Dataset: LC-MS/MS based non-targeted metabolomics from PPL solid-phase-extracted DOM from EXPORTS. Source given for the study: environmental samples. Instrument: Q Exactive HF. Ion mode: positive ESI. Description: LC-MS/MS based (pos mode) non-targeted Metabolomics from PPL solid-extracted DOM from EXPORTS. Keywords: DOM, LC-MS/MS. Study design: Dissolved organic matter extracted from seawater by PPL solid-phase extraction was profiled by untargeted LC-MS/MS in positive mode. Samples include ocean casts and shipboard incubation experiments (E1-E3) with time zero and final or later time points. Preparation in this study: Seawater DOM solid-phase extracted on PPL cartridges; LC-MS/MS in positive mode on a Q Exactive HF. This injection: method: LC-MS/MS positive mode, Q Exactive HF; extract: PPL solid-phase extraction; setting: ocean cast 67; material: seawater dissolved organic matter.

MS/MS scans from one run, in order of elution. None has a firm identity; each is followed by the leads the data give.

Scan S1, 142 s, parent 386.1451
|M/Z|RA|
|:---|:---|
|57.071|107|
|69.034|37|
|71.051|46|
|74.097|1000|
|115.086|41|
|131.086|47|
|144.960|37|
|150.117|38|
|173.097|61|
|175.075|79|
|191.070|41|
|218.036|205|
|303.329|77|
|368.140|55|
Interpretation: Tentative composition C17H24NO9+. Another ion of the same compound would help confirm this. (p = 0.75).
Annotated peaks: 191.070 C11H11O3+ | 173.097 C12H13O+ | 131.086 C10H11+ | 74.097 C4H12N+ | 57.071 C4H9+

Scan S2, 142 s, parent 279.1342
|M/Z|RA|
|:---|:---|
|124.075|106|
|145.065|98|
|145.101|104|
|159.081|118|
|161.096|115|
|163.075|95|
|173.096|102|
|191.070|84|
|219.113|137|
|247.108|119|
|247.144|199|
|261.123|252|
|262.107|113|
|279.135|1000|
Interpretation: Tentative composition C14H19N2O4+. (p = 0.55).
Annotated peaks: 279.135 C14H19N2O4+ (precursor) | 262.107 C14H16NO4+ (NH3 lost) | 247.108 C13H15N2O3+ (CH4O lost) | 173.096 C12H13O+ | 163.075 C10H11O2+ | 161.096 C11H13O+ | 159.081 C11H11O+ | 145.101 C11H13+ | 145.065 C10H9O+ | 124.075 C7H10NO+

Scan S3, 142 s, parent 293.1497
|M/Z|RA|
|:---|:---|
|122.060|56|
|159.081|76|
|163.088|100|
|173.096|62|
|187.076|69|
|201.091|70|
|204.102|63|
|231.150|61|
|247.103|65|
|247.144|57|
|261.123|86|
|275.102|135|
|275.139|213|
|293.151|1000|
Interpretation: Tentative composition C15H21N2O4+. (p = 0.76).
Annotated peaks: 293.151 C15H21N2O4+ (precursor) | 275.139 C15H19N2O3+ (H2O lost) | 247.144 C14H19N2O2+ (CH2O2 lost) | 231.150 C14H19N2O+ (CH2O3 lost) | 204.102 C12H14NO2+ (C3H7NO2 lost) | 201.091 C13H13O2+ (C2H8N2O2 lost) | 187.076 C12H11O2+ | 173.096 C12H13O+ | 163.088 C9H11N2O+ | 159.081 C11H11O+ | 122.060 C7H8NO+

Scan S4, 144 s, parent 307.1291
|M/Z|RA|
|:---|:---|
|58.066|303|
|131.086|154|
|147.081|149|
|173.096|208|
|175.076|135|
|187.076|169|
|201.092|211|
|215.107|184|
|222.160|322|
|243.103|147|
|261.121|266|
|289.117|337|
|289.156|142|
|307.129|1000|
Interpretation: Tentative composition C15H19N2O5+. A better scan would help confirm this. (p = 0.80).
Possible structures for C15H18N2O5 [M+H]+ (probability): COc1ccc(CCN2C(=O)NC(CCC(=O)O)C2=O)cc1, p=0.11 | not listed, p=0.89
Annotated peaks: 307.129 C15H19N2O5+ (precursor) | 215.107 C14H15O2+ (CH4N2O3 lost) | 201.092 C13H13O2+ | 187.076 C12H11O2+ | 175.076 C11H11O2+ | 173.096 C12H13O+ | 147.081 C10H11O+ | 131.086 C10H11+ | 58.066 C3H8N+

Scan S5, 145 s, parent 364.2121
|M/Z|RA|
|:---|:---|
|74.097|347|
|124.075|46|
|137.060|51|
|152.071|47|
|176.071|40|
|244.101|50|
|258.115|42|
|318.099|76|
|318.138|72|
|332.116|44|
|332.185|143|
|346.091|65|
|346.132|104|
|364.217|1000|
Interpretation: Low-mass fragments fit 152.071 C8H10NO2+, 74.097 C4H12N+. No formula scored well. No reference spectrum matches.

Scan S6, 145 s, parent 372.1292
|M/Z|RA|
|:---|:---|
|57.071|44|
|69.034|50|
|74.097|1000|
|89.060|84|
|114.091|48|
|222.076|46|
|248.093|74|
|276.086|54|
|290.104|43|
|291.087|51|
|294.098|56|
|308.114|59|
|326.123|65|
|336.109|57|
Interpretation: Ion formula C16H22NO9+; adduct and structure open. A better scan would help confirm this. (p = 0.95).
Annotated peaks: 336.109 C16H18NO7+ (2 H2O lost) | 308.114 C15H18NO6+ (CH2O2 + H2O lost) | 294.098 C14H16NO6+ (C2H6O3 lost) | 291.087 C15H15O6+ (CH7NO3 lost) | 248.093 C13H14NO4+ | 222.076 C11H12NO4+ | 114.091 C6H12NO+ | 89.060 C4H9O2+ | 74.097 C4H12N+ | 69.034 C4H5O+ | 57.071 C4H9+

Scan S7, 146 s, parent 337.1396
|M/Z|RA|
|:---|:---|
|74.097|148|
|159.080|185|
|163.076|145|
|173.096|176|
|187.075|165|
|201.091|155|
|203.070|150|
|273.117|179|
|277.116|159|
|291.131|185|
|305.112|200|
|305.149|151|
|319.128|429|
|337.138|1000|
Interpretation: Low-mass fragments fit 74.097 C4H12N+. No formula scored well. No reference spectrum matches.

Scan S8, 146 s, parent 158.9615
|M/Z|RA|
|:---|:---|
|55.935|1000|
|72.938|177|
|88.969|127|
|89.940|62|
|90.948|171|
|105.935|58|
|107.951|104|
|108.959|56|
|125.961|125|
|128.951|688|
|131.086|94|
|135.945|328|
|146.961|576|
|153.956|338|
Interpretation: Likely inorganic or metal-containing ion. (p = 0.80)
